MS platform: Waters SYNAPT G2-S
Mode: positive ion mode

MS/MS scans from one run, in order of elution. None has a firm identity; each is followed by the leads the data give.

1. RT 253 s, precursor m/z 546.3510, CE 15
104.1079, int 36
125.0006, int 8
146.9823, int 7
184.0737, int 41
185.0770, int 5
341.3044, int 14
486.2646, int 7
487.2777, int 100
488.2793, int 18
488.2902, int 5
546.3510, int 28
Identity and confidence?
Composition C28H53NO7P+; not identified further. A better scan would help confirm this.

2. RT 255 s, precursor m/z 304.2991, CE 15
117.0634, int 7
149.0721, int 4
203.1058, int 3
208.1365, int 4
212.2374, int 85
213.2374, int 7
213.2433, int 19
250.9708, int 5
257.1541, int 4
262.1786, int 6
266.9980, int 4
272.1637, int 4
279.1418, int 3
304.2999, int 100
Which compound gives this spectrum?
[M]+ of C21H38N; a weak lead is Benzododecinium, CCCCCCCCCCCC[N+](C)(C)Cc1ccccc1 or something close to it. Class: Benzene and substituted derivatives.
Structure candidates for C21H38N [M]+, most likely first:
  Benzododecinium, CCCCCCCCCCCC[N+](C)(C)Cc1ccccc1 0.36
  other 0.64
Peak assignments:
  212.2374 C14H30N+
  304.2999 C21H38N+ precursor

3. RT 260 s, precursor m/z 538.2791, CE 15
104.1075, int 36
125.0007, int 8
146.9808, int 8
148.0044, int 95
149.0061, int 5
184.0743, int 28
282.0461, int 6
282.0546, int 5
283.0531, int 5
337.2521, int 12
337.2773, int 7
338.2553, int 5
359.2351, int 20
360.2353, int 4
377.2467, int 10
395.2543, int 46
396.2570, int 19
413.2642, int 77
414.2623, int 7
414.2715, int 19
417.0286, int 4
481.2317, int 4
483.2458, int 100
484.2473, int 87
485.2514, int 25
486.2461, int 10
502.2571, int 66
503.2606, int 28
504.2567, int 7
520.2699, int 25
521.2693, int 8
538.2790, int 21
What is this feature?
Composition C26H45NNaO7S+; not identified further.

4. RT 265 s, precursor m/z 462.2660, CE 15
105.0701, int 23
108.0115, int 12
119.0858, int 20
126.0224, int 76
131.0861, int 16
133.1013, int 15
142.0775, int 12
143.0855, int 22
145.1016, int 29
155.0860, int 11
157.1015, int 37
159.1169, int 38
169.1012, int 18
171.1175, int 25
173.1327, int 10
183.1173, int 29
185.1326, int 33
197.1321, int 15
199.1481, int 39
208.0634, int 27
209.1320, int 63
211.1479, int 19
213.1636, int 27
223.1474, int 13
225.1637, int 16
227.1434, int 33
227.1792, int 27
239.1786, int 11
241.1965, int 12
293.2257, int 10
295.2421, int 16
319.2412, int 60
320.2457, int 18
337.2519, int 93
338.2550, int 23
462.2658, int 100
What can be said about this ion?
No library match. Formula: undetermined. By mass alone: 173.1327 C13H17+, 171.1175 C13H15+, 169.1012 C13H13+, 159.1169 C12H15+, 157.1015 C12H13+, 155.0860 C12H11+, 145.1016 C11H13+, 143.0855 C11H11+, 133.1013 C10H13+, 131.0861 C10H11+, 119.0858 C9H11+, 105.0701 C8H9+.

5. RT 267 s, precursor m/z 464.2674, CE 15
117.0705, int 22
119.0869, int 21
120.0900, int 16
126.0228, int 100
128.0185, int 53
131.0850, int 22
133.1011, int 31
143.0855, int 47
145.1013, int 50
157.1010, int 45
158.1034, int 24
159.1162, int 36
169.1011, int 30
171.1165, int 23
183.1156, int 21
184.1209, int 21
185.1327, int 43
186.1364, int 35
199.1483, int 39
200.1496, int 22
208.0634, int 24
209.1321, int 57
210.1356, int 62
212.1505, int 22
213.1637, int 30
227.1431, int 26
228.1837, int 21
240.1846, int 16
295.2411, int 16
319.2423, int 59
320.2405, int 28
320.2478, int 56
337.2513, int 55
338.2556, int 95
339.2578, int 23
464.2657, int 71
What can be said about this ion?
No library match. Formula: undetermined. By mass alone: 169.1011 C13H13+, 157.1010 C12H13+, 145.1013 C11H13+, 143.0855 C11H11+, 133.1011 C10H13+, 117.0705 C9H9+.

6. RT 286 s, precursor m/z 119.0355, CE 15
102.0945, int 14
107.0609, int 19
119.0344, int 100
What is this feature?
Tentative composition C5H3N4+. Possibly formed in the source.

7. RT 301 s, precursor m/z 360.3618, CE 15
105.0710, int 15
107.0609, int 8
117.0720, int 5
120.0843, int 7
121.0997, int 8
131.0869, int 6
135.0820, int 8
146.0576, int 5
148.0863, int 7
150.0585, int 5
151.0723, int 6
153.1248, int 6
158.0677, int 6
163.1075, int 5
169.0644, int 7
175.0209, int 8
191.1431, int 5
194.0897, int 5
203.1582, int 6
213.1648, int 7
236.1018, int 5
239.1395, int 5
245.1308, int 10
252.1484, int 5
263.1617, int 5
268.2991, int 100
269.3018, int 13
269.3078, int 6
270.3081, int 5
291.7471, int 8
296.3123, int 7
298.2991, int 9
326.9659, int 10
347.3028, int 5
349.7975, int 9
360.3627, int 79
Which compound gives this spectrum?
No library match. Formula: undetermined. By mass alone: 107.0609 C6H7N2+, 105.0710 C8H9+.

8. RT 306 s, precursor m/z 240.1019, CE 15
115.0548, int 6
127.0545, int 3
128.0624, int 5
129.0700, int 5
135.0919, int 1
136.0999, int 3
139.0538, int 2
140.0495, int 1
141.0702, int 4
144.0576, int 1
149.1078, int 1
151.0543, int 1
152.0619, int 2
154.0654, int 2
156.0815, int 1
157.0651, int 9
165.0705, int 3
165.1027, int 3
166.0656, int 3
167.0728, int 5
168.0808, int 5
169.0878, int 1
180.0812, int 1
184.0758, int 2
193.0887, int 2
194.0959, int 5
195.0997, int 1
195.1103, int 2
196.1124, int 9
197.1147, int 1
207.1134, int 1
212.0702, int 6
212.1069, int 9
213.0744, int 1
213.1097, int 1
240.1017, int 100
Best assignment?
Likely calcium adduct ion: CaC9H18N3O2+.

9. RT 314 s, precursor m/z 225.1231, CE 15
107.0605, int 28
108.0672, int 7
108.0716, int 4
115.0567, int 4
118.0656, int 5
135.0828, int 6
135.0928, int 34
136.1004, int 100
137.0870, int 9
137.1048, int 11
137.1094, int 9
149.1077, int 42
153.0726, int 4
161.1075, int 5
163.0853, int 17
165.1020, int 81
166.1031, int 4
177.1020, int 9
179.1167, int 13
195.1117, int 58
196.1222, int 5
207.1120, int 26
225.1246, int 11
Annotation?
Tentative composition C11H17N2O3+. The call may need more than this one scan.
Peak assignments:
  107.0605 C6H7N2+
  118.0656 C8H8N+
  135.0928 C8H11N2+
  136.1004 C8H12N2+•
  149.1077 C9H13N2+
  161.1075 C10H13N2+
  165.1020 C9H13N2O+
  177.1020 C10H13N2O+
  225.1246 C11H17N2O3+ precursor

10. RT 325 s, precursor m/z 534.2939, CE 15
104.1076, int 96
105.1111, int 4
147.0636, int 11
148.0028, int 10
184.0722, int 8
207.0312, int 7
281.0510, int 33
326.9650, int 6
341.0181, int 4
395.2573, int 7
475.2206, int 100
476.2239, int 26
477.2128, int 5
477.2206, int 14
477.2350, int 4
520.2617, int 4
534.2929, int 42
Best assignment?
Composition C24H50KNO7P+; not identified further. Another ion of the same compound would help confirm this.

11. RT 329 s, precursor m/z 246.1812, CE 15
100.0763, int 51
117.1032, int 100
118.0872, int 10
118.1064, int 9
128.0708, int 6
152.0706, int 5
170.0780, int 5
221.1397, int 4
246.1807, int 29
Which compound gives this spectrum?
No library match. Ranked ion formulas (unconfirmed): C11H24N3O3+ 0.08. By mass alone: 118.0872 C5H12NO2+, 117.1032 C5H13N2O+, 100.0763 C5H10NO+.

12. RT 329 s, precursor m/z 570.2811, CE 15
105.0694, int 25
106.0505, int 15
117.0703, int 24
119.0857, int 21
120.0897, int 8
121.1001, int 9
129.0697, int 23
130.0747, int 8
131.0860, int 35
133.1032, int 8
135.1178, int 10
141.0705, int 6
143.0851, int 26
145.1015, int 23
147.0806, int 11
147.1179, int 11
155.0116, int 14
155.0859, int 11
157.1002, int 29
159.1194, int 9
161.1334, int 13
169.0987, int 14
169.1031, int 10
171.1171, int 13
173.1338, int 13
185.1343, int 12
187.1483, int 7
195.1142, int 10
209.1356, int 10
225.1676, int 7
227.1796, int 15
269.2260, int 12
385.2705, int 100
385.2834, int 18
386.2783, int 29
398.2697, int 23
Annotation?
Composition C28H45NO9P+; not identified further. Class: Glycerophospholipids. A better scan would help confirm this.
Peak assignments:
  105.0694 C8H9+
  106.0505 C3H8NO3+
  117.0703 C9H9+
  119.0857 C9H11+
  129.0697 C10H9+
  131.0860 C10H11+
  135.1178 C10H15+
  141.0705 C11H9+
  143.0851 C11H11+
  145.1015 C11H13+
  147.0806 C10H11O+
  147.1179 C11H15+
  155.0116 C3H8O5P+
  155.0859 C12H11+
  161.1334 C12H17+
  169.0987 C6H18O3P+
  171.1171 C13H15+
  173.1338 C13H17+
  187.1483 C14H19+
  227.1796 C17H23+

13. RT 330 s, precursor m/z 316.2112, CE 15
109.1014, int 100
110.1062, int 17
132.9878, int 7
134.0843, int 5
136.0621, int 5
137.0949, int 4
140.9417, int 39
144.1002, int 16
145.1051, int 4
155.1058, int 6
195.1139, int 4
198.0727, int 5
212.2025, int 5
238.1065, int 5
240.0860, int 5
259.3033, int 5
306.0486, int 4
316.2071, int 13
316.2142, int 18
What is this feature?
Composition C16H30NO5+; not identified further. Class: Fatty Acyls. A better scan would help confirm this.
Peak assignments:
  109.1014 C8H13+
  212.2025 C13H26NO+
  316.2142 C16H30NO5+ precursor

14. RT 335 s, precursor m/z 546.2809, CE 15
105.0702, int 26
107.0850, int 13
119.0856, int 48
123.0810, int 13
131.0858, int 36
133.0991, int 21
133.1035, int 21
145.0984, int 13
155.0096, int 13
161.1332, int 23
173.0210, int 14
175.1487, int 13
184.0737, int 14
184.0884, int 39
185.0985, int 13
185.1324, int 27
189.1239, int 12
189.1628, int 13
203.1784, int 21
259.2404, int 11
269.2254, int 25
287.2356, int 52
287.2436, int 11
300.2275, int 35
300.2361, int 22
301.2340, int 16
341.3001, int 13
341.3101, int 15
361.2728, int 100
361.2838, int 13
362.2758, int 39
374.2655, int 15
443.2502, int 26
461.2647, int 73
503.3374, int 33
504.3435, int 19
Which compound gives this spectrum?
Tentative composition C26H45NO9P+. The call may need more than this one scan.

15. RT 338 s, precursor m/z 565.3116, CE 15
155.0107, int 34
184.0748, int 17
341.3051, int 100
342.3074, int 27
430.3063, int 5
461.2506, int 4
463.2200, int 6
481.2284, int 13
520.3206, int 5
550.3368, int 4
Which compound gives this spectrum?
Likely the lipid LPI 18:0 (C27H53O12P, [M+H-2H2O]+). Another ion of the same compound would help confirm this.
Peak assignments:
  155.0107 C3H8O5P+
  341.3051 C21H41O3+
  461.2506 C19H42O10P+

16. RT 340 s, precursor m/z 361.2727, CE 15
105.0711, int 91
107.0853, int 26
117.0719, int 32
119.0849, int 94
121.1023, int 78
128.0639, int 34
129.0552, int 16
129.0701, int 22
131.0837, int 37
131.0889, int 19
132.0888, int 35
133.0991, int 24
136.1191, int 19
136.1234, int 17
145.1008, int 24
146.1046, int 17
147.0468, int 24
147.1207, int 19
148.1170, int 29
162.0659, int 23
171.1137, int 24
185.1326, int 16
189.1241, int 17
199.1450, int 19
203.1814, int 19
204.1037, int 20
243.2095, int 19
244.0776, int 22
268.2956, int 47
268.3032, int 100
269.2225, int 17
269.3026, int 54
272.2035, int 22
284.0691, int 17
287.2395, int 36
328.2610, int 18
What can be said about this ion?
Composition C23H37O3+; not identified further. A better scan would help confirm this.
